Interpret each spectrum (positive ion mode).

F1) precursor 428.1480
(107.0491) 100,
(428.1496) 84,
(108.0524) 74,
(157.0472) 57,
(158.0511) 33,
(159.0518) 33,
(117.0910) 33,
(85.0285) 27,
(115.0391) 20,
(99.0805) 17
Fragments with one fitting formula: 117.0910 C6H13O2+, 115.0391 C5H7O3+, 107.0491 C7H7O+, 99.0805 C6H11O+, 85.0285 C4H5O2+. Elutes at 1.6 min.

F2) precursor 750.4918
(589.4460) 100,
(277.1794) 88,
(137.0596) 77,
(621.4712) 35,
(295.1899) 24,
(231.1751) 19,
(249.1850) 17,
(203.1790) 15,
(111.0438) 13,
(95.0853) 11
Fragments with one fitting formula: 95.0853 C7H11+. Candidate ion formulas, none certain: C38H73NO11P+ (score 0.29, explains 100%); C45H68NO8+ (score 0.08, explains 97%). Elutes at 5.5 min.

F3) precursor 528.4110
(89.0596) 100 = C4H9O2+,
(133.0855) 51 = C6H13O3+,
(85.1012) 21 = C6H13+,
(177.1120) 21 = C8H17O4+,
(511.3819) 6 = C26H55O9+ (NH3 lost),
(185.1901) 6 = C12H25O+,
(229.2166) 6 = C14H29O2+,
(242.2072) 4
[M+NH4]+ of C26H54O9; a weak lead is CCCCCCCCCCOCCOCCOCCOCCOCCOCCOCCOCCO or something close to it. Class: Organooxygen compounds. Confidence 0.69. Elutes at 5.2 min.
Possible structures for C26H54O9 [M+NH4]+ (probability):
- CCCCCCCCCCOCCOCCOCCOCCOCCOCCOCCOCCO: 69%
- none of these: 31%

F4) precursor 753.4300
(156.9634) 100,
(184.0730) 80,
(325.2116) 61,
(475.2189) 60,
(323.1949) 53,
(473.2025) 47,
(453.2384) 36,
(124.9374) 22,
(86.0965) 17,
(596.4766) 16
Fragments with one fitting formula: 86.0965 C5H12N+. Elutes at 7.7 min.

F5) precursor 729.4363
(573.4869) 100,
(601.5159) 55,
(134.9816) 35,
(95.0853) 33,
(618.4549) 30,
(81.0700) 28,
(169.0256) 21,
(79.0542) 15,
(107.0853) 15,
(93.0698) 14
Fragments with one fitting formula: 107.0853 C8H11+, 95.0853 C7H11+, 93.0698 C7H9+, 81.0700 C6H9+, 79.0542 C6H7+. Elutes at 6.7 min.

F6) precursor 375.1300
(243.0876) 100 = C12H11N4O2+,
(375.1292) 72 = C17H19N4O6+ precursor,
(357.1205) 37 = C17H17N4O5+ (H2O lost),
(97.0285) 22 = C5H5O2+,
(285.0985) 21 = C14H13N4O3+ (C3H6O3 lost),
(172.0863) 9 = C10H10N3+,
(339.1106) 9,
(115.0389) 7 = C5H7O3+,
(357.0803) 6,
(323.3641) 4
Likely formula C17H18N4O6 ([M+H]+, ion C17H19N4O6+). Confidence 0.95. Elutes at 2.2 min.
Possible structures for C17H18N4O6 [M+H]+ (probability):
- Vitamin B2 aldehyde, Cc1cc2nc3c(=O)[nH]c(=O)nc-3n(CC(O)C(O)C(O)C=O)c2cc1C: 30%
- Cc1cc2nc3c(=O)[nH]c(=O)nc-3n(CC3OC(O)C(O)C3O)c2cc1C: 14%
- none of these: 56%

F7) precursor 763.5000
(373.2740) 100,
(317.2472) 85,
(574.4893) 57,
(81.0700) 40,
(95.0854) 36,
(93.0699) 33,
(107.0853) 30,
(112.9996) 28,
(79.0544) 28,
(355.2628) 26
Fragments with one fitting formula: 107.0853 C8H11+, 95.0854 C7H11+, 93.0699 C7H9+, 81.0700 C6H9+, 79.0544 C6H7+. Elutes at 5.4 min.

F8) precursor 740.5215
(597.4864) 100,
(95.0855) 38 = C7H11+,
(81.0700) 35 = C6H9+,
(107.0854) 22 = C8H11+,
(93.0698) 22 = C7H9+,
(169.0261) 20 = C4H10O5P+,
(79.0543) 18 = C6H7+,
(109.1011) 17 = C8H13+,
(121.1010) 15 = C9H13+,
(105.0699) 9 = C8H9+
Ion formula probably C41H75NO8P+. Confidence 0.66. Elutes at 7.3 min.
Possible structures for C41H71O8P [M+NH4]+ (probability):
- CCC=CCC=CCC=CCCCCCCCC(=O)OC(COC(=O)CCCCCCCC=CCC=CCCCCC)COP(=O)(O)OCC: 30%
- CCC=CCC=CCC=CCCCCCCCCCC(=O)OC(COC(=O)CCCCCCCC=CCC=CCCC)COP(=O)(O)OCC: 4%
- none of these: 66%

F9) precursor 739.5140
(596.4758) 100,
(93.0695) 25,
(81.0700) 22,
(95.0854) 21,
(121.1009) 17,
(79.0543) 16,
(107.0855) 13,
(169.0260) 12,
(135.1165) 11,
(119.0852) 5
Fragments with one fitting formula: 135.1165 C10H15+, 121.1009 C9H13+, 119.0852 C9H11+, 107.0855 C8H11+, 95.0854 C7H11+, 93.0695 C7H9+, 81.0700 C6H9+, 79.0543 C6H7+. Elutes at 6.2 min.

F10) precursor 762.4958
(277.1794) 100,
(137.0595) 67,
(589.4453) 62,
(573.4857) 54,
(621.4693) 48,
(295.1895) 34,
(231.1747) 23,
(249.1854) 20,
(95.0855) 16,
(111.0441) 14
Fragments with one fitting formula: 111.0441 C6H7O2+, 95.0855 C7H11+. Elutes at 5.2 min.

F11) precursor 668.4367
(353.2469) 100 = C24H33O2+,
(389.2676) 54 = C24H37O4+,
(371.2576) 52 = C24H35O3+,
(173.1318) 22 = C13H17+,
(109.1011) 19 = C8H13+,
(179.1429) 18 = C12H19O+,
(83.0855) 17 = C6H11+,
(335.2359) 17 = C24H31O+,
(83.0493) 16 = C5H7O+,
(151.1119) 14 = C10H15O+
Likely formula C36H58O10 ([M+NH4]+, ion C36H62NO10+). Class: Steroids and steroid derivatives. Confidence 0.89. Elutes at 3.0 min.

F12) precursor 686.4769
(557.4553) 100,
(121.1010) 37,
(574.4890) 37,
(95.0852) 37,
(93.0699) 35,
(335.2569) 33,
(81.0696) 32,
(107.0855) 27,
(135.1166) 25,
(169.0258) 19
Fragments with one fitting formula: 135.1166 C10H15+, 121.1010 C9H13+, 107.0855 C8H11+, 95.0852 C7H11+, 93.0699 C7H9+, 81.0696 C6H9+. Elutes at 7.1 min.

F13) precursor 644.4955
(89.0596) 100 = C4H9O2+,
(133.0857) 49 = C6H13O3+,
(177.1116) 15 = C8H17O4+,
(85.1013) 15 = C6H13+,
(87.0441) 7 = C4H7O2+,
(338.1927) 5,
(151.9716) 5,
(526.2463) 4,
(245.8768) 4,
(131.0711) 4 = C6H11O3+
Likely formula C32H66O11 ([M+NH4]+, ion C32H70NO11+). Class: Organooxygen compounds. Confidence 0.86. Elutes at 5.4 min.
Possible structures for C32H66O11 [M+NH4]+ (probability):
- CCCCCCCCCCCCOCCOCCOCCOCCOCCOCCOCCOCCOCCOCCO: 37%
- CC(C)CC(C)CC(CC(C)C)OCCOCCOCCOCCOCCOCCOCCOCCOCCOCCO: 6%
- CCCCCCCCCCC(C)OCCOCCOCCOCCOCCOCCOCCOCCOCCOCCO (in silico): 4%
- none of these: 53%

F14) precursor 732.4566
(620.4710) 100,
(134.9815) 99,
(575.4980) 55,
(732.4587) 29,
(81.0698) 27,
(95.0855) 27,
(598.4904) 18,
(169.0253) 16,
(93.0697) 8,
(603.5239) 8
Fragments with one fitting formula: 95.0855 C7H11+, 93.0697 C7H9+, 81.0698 C6H9+. Elutes at 7.3 min.

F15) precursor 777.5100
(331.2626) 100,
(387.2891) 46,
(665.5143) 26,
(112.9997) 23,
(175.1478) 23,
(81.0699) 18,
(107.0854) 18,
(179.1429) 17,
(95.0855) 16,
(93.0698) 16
Fragments with one fitting formula: 107.0854 C8H11+, 95.0855 C7H11+, 93.0698 C7H9+, 81.0699 C6H9+. Elutes at 5.7 min.

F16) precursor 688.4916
(559.4722) 100 = C36H63O4+,
(573.4843) 62,
(81.0700) 49 = C6H9+,
(95.0855) 46 = C7H11+,
(109.1011) 28 = C8H13+,
(107.0854) 27 = C8H11+,
(93.0698) 24 = C7H9+,
(121.1012) 21 = C9H13+,
(135.1166) 17 = C10H15+,
(83.0856) 11 = C6H11+
[M+NH4]+ of C37H67O8P; a weak lead is CCC=CCC=CCC=CCCCCCCCCCC(=O)OC(COC(=O)CCCCCCCCCCCC)COP(=O)(O)OC or something close to it. Confidence 0.53. Elutes at 7.7 min.
Possible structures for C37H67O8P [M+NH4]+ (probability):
- CCC=CCC=CCC=CCCCCCCCC(=O)OC(COC(=O)CCCCCCCCCCCCCC)COP(=O)(O)OC: 30%
- CCC=CCC=CCC=CCCCCCCCCCC(=O)OC(COC(=O)CCCCCCCCCCCC)COP(=O)(O)OC: 5%
- CCC=CCC=CCC=CCCCCCCCC(=O)OCC(COP(=O)(O)OC)OC(=O)CCCCCCCCCCCCCC (in silico): 4%
- none of these: 61%

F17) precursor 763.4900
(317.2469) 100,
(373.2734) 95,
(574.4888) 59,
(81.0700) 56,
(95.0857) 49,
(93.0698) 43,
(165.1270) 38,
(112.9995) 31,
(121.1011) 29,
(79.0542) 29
Fragments with one fitting formula: 121.1011 C9H13+, 95.0857 C7H11+, 93.0698 C7H9+, 81.0700 C6H9+, 79.0542 C6H7+. Elutes at 5.5 min.

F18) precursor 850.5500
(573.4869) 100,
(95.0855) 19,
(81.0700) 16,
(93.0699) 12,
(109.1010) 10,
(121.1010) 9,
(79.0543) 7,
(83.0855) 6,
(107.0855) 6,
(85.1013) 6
Fragments with one fitting formula: 121.1010 C9H13+, 109.1010 C8H13+, 107.0855 C8H11+, 95.0855 C7H11+, 93.0699 C7H9+, 85.1013 C6H13+, 83.0855 C6H11+, 81.0700 C6H9+, 79.0543 C6H7+. Elutes at 7.7 min.

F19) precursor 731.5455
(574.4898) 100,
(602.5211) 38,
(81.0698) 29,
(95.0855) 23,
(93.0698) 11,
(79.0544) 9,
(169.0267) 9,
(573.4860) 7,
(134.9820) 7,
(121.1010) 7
Ion formula probably C40H77NO8P+. What was isolated is the M+1 isotope of that ion. Confidence 0.54. Elutes at 6.0 min.

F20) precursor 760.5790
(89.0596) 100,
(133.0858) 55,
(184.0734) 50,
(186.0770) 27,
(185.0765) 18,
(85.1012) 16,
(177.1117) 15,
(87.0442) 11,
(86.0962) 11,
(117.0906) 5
Fragments with one fitting formula: 133.0858 C6H13O3+, 89.0596 C4H9O2+, 87.0442 C4H7O2+, 86.0962 C5H12N+, 85.1012 C6H13+. Often a marker: 133.0858 (polyethylene glycol unit), 89.0596 (polyethylene glycol unit); isomers are possible. Elutes at 5.6 min.

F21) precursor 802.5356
(146.9816) 100 = C2H5NaO4P+,
(619.4686) 68,
(86.0964) 53 = C5H12N+,
(802.5350) 27 = C44H78NNaO8P+ precursor,
(184.0729) 26,
(743.4648) 23 = C41H69NaO8P+ (C3H9N lost),
(81.0699) 14 = C6H9+,
(597.4857) 9,
(95.0855) 6 = C7H11+,
(79.0543) 6 = C6H7+
Ion formula probably C44H78NNaO8P+. Class: Glycerophospholipids. Confidence 0.66. Elutes at 5.6 min.

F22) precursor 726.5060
(597.4870) 100,
(81.0699) 40 = C6H9+,
(95.0854) 33 = C7H11+,
(93.0698) 27 = C7H9+,
(79.0543) 21 = C6H7+,
(121.1010) 19 = C9H13+,
(107.0855) 16 = C8H11+,
(109.1011) 16 = C8H13+,
(685.4348) 16,
(135.1167) 12 = C10H15+
[M+NH4]+ of C40H69O8P; a weak lead is CCC=CCC=CCC=CCCCCCCCC(=O)OC(COC(=O)CCCCCCCC=CCC=CCCCCC)COP(=O)(O)OC or something close to it. Class: Glycerophospholipids. Confidence 0.66. Elutes at 7.6 min.
Possible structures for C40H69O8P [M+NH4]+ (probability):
- CCC=CCC=CCC=CCCCCCCCC(=O)OC(COC(=O)CCCCCCCC=CCC=CCCCCC)COP(=O)(O)OC: 66%
- CCC=CCC=CCC=CCCCCCCCCCC(=O)OC(COC(=O)CCCCCCCC=CCC=CCCC)COP(=O)(O)OC: 4%
- none of these: 30%

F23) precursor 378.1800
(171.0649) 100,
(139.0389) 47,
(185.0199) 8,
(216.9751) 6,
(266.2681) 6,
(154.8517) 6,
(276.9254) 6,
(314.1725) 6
Fragments with one fitting formula: 139.0389 C7H7O3+. Elutes at 0.6 min.

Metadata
Sample origin: Cucumis melo
MS platform: Q Exactive
Time: 5 days after seed treatment
Material: radicle section (root)
Extract: methanol
Treatment: Bacillus subtilis tasA mutant
Root section: extremo
Project: Roots metabolome analysis bacteria
Tags: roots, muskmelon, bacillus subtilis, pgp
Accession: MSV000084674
